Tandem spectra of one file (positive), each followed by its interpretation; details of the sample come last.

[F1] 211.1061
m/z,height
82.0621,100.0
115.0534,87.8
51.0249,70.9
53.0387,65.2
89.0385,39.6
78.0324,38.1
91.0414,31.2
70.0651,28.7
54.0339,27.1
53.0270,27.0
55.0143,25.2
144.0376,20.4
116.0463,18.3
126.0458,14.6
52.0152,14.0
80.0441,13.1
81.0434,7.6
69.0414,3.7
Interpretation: Tentative composition C10H15N2O3+. This scan alone may not settle the call. RT = 42 s.
Peaks: 53.0387 C4H5+ | 54.0339 C3H4N+ | 70.0651 C4H8N+ | 78.0324 C5H4N+ | 81.0434 C4H5N2+ | 89.0385 C7H5+ | 115.0534 C9H7+ (loss of CH8N2O3)

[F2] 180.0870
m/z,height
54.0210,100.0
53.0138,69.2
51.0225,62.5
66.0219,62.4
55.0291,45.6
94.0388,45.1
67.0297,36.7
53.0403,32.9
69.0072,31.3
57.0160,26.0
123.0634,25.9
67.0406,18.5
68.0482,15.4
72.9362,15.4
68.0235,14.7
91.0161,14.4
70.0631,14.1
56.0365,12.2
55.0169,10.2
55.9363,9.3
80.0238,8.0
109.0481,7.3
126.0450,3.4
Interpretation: Likely formula C7H9N5O ([M+H]+, ion C7H10N5O+). RT = 45 s.
Ranked candidates: 7-Ethyl-guanine, CC[n+]1c[nH]c2nc(N)[nH]c(=O)c21 as [M+H]+ (11%) | CN(C)c1nc2nc[nH]c2c(=O)[nH]1 as [M+H]+ (10%) | N2-Ethyl-guanine, CCNc1nc2nc[nH]c2c(=O)[nH]1 as [M+H]+ (3%) | 2-amino-9-ethyl-1,7-dihydropurin-9-ium-6-one, CC[n+]1c[nH]c2c(=O)[nH]c(N)nc21 as [M+H]+ (3%) | other (73%)
Peaks: 51.0225 C4H3+ | 53.0138 C2HN2+ | 55.0291 C2H3N2+ | 67.0297 C3H3N2+ | 68.0482 C4H6N+ | 69.0072 C2HN2O+ | 80.0238 C3H2N3+ | 94.0388 C4H4N3+ (loss of C3H6N2O)

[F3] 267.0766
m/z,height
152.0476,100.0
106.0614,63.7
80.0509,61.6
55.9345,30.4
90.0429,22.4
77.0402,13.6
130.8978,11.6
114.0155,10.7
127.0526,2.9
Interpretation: Tentative composition C15H11N2O3+. This scan alone may not settle the call. RT = 37 s

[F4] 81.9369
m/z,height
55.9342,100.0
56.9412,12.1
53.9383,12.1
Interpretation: Reads as inorganic or metal-containing ion. RT = 6 s

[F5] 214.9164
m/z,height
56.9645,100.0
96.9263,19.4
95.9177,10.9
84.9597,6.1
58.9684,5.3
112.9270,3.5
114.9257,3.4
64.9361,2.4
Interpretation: Reads as inorganic or metal-containing ion. RT = 18 s

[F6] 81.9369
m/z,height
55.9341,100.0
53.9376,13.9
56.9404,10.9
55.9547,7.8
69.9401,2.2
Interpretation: Reads as inorganic or metal-containing ion. RT = 9 s

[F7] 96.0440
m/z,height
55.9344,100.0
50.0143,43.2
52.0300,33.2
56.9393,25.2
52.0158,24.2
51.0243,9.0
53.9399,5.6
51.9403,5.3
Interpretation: Tentative composition C5H6NO+. Some main peaks are unassigned, so the spectrum may be mixed. RT = 25 s

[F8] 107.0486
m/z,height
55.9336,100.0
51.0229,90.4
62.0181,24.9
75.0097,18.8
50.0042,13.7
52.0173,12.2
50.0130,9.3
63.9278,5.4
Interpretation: Tentative composition C7H7O+. Some main peaks are unassigned, so the spectrum may be mixed. RT = 39 s

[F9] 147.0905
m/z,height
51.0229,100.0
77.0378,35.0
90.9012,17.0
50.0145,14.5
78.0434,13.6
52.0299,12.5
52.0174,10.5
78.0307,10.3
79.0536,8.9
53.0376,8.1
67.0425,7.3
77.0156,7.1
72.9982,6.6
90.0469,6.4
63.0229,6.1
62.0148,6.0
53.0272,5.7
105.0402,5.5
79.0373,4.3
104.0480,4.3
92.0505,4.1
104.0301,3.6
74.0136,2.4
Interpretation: Likely formula C9H10N2 ([M+H]+, ion C9H11N2+). RT = 40 s.
Ranked candidates for C9H10N2 [M+H]+: Dimethylbenzimidazole, Cc1cc2nc[nH]c2cc1C (12%) | other (88%)
Peaks: 51.0229 C4H3+ (loss of C5H8N2) | 52.0174 C3H2N+ (loss of C6H9N) | 53.0376 C4H5+ (loss of C5H6N2) | 63.0229 C5H3+ (loss of C4H8N2) | 77.0378 C6H5+ (loss of C3H6N2) | 79.0536 C6H7+ (loss of C3H4N2) | 92.0505 C6H6N+ (loss of C3H5N) | 104.0480 C7H6N+ (loss of C2H5N)

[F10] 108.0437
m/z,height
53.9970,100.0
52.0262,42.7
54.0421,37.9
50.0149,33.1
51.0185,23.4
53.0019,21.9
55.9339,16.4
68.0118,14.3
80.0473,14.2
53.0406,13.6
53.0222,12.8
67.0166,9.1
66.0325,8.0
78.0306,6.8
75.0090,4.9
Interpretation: Likely formula C6H5NO ([M+H]+, ion C6H6NO+). RT = 22 s.
Ranked candidates for C6H5NO [M+H]+: Nitrosobenzene, O=Nc1ccccc1 (36%) | Pyridine-3-carbaldehyde, O=Cc1cccnc1 (15%) | Pyridine-2-carbaldehyde, O=Cc1ccccn1 (8%) | other (41%)
Peaks: 53.0019 C3HO+ (loss of C3H5N) | 53.9970 C2NO+ (loss of C4H6) | 66.0325 C4H4N+ (loss of C2H2O) | 67.0166 C4H3O+ (loss of C2H3N) | 68.0118 C3H2NO+ (loss of C3H4)

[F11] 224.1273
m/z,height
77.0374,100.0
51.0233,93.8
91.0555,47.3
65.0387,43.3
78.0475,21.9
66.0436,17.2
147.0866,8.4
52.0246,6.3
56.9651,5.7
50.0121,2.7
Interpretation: The ion is C12H18NO3+. This scan alone may not settle the call. RT = 7 s.
Peaks: 51.0233 C4H3+ | 65.0387 C5H5+ | 77.0374 C6H5+ | 91.0555 C7H7+

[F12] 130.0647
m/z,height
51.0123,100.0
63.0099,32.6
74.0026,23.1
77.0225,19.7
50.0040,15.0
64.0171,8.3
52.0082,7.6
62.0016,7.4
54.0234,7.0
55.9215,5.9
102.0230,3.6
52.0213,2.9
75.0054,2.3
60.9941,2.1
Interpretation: Tentative composition C9H8N+. Some main peaks are unassigned, so the spectrum may be mixed. RT = 47 s

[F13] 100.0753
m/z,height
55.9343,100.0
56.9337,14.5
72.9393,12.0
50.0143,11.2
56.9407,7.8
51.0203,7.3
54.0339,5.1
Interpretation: Tentative composition C5H10NO+. Some main peaks are unassigned, so the spectrum may be mixed. RT = 39 s

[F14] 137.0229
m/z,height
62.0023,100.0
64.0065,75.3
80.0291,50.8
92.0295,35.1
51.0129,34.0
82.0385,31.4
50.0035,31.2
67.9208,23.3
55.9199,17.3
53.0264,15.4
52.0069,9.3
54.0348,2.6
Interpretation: The ion is C7H5O3+. This scan alone may not settle the call. Some main peaks are unassigned, so the spectrum may be mixed. RT = 47 s

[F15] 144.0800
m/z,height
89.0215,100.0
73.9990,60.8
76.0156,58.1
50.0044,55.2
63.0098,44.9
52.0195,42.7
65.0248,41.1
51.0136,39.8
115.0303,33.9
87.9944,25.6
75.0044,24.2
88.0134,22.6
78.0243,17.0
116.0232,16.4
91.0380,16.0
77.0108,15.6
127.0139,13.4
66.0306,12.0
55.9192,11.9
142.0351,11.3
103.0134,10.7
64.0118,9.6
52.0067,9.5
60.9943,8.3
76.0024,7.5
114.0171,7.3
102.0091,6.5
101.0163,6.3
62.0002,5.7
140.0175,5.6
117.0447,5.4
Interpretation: The ion is C10H10N+. This scan alone may not settle the call. Some main peaks are unassigned, so the spectrum may be mixed. RT = 49 s

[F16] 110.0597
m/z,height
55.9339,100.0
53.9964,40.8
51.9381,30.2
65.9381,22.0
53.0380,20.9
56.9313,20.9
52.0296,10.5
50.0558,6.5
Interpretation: Likely formula C6H7NO ([M+H]+, ion C6H8NO+). Some main peaks are unassigned, so the spectrum may be mixed. RT = 27 s

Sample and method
Source: Antarctic bacteria
Mass spectrometer: Agilent QTOF
Study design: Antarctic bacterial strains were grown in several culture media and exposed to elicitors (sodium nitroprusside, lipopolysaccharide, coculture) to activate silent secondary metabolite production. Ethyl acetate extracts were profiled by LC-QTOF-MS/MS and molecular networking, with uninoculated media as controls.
Medium: IMA
Data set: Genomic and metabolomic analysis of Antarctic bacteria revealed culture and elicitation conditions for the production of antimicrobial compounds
